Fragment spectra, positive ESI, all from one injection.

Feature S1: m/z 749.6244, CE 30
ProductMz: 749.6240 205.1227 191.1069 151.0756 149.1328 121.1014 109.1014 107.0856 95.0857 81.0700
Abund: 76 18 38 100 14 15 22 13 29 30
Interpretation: Best ion formula, uncertain: C53H81O2+. Confidence 0.76. It comes off at 6.7 min.
Annotated peaks: 749.6240 C53H81O2+ (precursor); 205.1227 C13H17O2+; 191.1069 C12H15O2+; 151.0756 C9H11O2+; 149.1328 C11H17+; 109.1014 C8H13+; 107.0856 C8H11+; 95.0857 C7H11+; 81.0700 C6H9+
Chance of each structure for C53H80O2 [M+H]+: Plastoquinone, CC(C)=CCCC(C)=CCCC(C)=CCCC(C)=CCCC(C)=CCCC(C)=CCCC(C)=CCCC(C)=CCCC(C)=CCC1=CC(=O)C(C)=C(C)C1=O (23%); CC(C)=CCCC(C)=CCCC(C)=CCCC(C)=CCCC(C)=CCCC=C(C)CCC(C)=CCCC(C)=CCCC(C)=CCC1=CC(=O)C(C)=C(C)C1=O (4%); not listed (73%)

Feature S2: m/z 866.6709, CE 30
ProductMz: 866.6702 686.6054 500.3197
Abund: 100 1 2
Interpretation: Likely formula C48H93NO10 ([M+Na]+, ion C48H93NNaO10+). Confidence 0.88. It comes off at 6.8 min.
Annotated peaks: 866.6702 C48H93NNaO10+ (precursor); 686.6054 C42H81NNaO4+ (loss of C6H12O6); 500.3197 C24H47NNaO8+

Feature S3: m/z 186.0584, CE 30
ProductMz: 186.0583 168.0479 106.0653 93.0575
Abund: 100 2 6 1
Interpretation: Best ion formula, uncertain: C8H12NO2S+. The call may need more than this one scan. Confidence 0.82. It comes off at 6.8 min.
Annotated peaks: 186.0583 C8H12NO2S+ (precursor); 168.0479 C8H10NOS+ (loss of H2O); 106.0653 C7H8N+ (loss of CH4O2S); 93.0575 C6H7N+•

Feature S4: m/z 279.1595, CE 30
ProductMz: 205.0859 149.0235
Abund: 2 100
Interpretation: [M+H]+ of C16H22O4; a weak lead is Dibutyl phthalate, CCCCOC(=O)c1ccccc1C(=O)OCCCC or something close to it. Class: Benzene and substituted derivatives. Confidence 0.63. It comes off at 6.8 min.
Annotated peaks: 149.0235 C8H5O3+ (loss of C8H18O)
Chance of each structure for C16H22O4 [M+H]+: Dibutyl phthalate, CCCCOC(=O)c1ccccc1C(=O)OCCCC (48%); Diisobutyl phthalate, CC(C)COC(=O)c1ccccc1C(=O)OCC(C)C (7%); Octyl hydrogen phthalate, CCCCCCCCOC(=O)c1ccccc1C(=O)O (5%); not listed (40%)

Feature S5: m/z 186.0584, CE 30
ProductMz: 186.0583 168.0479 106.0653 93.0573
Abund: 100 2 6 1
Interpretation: Best ion formula, uncertain: C8H12NO2S+. The call may need more than this one scan. Confidence 0.82. It comes off at 6.8 min.
Annotated peaks: 186.0583 C8H12NO2S+ (precursor); 168.0479 C8H10NOS+ (loss of H2O); 106.0653 C7H8N+ (loss of CH4O2S); 93.0573 C6H7N+•

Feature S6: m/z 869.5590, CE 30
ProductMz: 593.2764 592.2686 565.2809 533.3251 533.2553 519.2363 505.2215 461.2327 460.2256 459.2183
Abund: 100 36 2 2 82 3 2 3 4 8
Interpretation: Best ion formula, uncertain: C55H73N4O5+. Confidence 0.51. It comes off at 6.7 min.
Annotated peaks: 593.2764 C35H37N4O5+; 592.2686 C35H36N4O5+•; 533.2553 C33H33N4O3+
Chance of each structure for C55H72N4O5 [M+H]+: C=Cc1c(C)c2cc3nc(c4c5[nH]c(cc6nc(cc1[nH]2)C(C)=C6CC)c(C)c5C(=O)C4C(=O)OC)C(CCC(=O)OCC=C(C)CCC=C(C)CCCC(C)CCCC(C)C)C3C (in silico) (13%); not listed (87%)

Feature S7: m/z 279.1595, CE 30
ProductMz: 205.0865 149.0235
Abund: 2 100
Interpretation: [M+H]+ of C16H22O4; a weak lead is Dibutyl phthalate, CCCCOC(=O)c1ccccc1C(=O)OCCCC or something close to it. Class: Benzene and substituted derivatives. Confidence 0.63. It comes off at 6.9 min.
Annotated peaks: 149.0235 C8H5O3+ (loss of C8H18O)
Chance of each structure for C16H22O4 [M+H]+: Dibutyl phthalate, CCCCOC(=O)c1ccccc1C(=O)OCCCC (48%); Diisobutyl phthalate, CC(C)COC(=O)c1ccccc1C(=O)OCC(C)C (7%); Octyl hydrogen phthalate, CCCCCCCCOC(=O)c1ccccc1C(=O)O (5%); not listed (40%)

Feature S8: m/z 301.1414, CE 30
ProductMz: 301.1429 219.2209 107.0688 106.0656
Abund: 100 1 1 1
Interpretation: The ion is C16H22NaO4+. Another ion of the same compound would help confirm this. It comes off at 6.8 min.

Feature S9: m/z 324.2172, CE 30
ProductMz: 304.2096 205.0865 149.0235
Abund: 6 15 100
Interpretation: Likely formula C18H26O4 ([M+NH4]+, ion C18H30NO4+). Class: Benzene and substituted derivatives. Confidence 0.83. It comes off at 6.7 min.
Annotated peaks: 149.0235 C8H5O3+ (loss of C10H25NO)
Chance of each structure for C18H26O4 [M+NH4]+: 1-O-butyl 2-O-hexyl benzene-1,2-dicarboxylate, CCCCCCOC(=O)c1ccccc1C(=O)OCCCC (12%); not listed (88%)

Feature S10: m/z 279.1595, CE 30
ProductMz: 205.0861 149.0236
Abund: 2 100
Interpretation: [M+H]+ of C16H22O4; a weak lead is Dibutyl phthalate, CCCCOC(=O)c1ccccc1C(=O)OCCCC or something close to it. Class: Benzene and substituted derivatives. Confidence 0.64. It comes off at 6.8 min.
Annotated peaks: 149.0236 C8H5O3+ (loss of C8H18O)
Chance of each structure for C16H22O4 [M+H]+: Dibutyl phthalate, CCCCOC(=O)c1ccccc1C(=O)OCCCC (48%); Diisobutyl phthalate, CC(C)COC(=O)c1ccccc1C(=O)OCC(C)C (8%); Octyl hydrogen phthalate, CCCCCCCCOC(=O)c1ccccc1C(=O)O (5%); MEHP, CCCCC(CC)COC(=O)c1ccccc1C(=O)O (4%); not listed (35%)

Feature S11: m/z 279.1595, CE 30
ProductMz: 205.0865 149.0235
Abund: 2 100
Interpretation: [M+H]+ of C16H22O4; a weak lead is Dibutyl phthalate, CCCCOC(=O)c1ccccc1C(=O)OCCCC or something close to it. Class: Benzene and substituted derivatives. Confidence 0.64. It comes off at 6.7 min.
Annotated peaks: 149.0235 C8H5O3+ (loss of C8H18O)
Chance of each structure for C16H22O4 [M+H]+: Dibutyl phthalate, CCCCOC(=O)c1ccccc1C(=O)OCCCC (48%); Diisobutyl phthalate, CC(C)COC(=O)c1ccccc1C(=O)OCC(C)C (7%); Octyl hydrogen phthalate, CCCCCCCCOC(=O)c1ccccc1C(=O)O (5%); MEHP, CCCCC(CC)COC(=O)c1ccccc1C(=O)O (4%); not listed (36%)

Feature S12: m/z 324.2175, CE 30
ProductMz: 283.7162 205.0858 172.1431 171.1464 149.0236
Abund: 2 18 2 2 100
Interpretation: Best ion formula, uncertain: C18H30NO4+. Class: Benzene and substituted derivatives. Confidence 0.68. It comes off at 6.9 min.
Annotated peaks: 149.0236 C8H5O3+ (loss of C10H25NO)

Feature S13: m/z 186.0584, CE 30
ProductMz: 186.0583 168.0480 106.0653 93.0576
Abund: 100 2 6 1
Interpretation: Best ion formula, uncertain: C8H12NO2S+. The call may need more than this one scan. Confidence 0.82. It comes off at 6.8 min.
Annotated peaks: 186.0583 C8H12NO2S+ (precursor); 168.0480 C8H10NOS+ (loss of H2O); 106.0653 C7H8N+ (loss of CH4O2S); 93.0576 C6H7N+•

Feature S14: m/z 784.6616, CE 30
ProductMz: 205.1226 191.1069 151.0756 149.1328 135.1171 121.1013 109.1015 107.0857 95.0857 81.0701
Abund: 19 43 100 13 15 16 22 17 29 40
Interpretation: Best ion formula, uncertain: C53H86NO3+. Confidence 0.58. It comes off at 6.8 min.
Annotated peaks: 205.1226 C13H17O2+; 191.1069 C12H15O2+; 151.0756 C9H11O2+; 149.1328 C11H17+; 135.1171 C10H15+; 109.1015 C8H13+; 107.0857 C8H11+; 95.0857 C7H11+; 81.0701 C6H9+

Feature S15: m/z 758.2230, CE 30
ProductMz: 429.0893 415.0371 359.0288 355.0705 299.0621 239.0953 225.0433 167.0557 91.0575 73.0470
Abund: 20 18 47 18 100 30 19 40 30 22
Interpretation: Likely siloxane background ion. Confidence 0.95. It comes off at 6.8 min.

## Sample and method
Source: Arabidopsis thaliana
Mass spectrometer: Thermo Q Exactive HF hybrid Orbitrap
This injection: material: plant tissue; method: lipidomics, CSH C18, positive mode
Title: Arabidopsis Nit1 knockout metabolomics
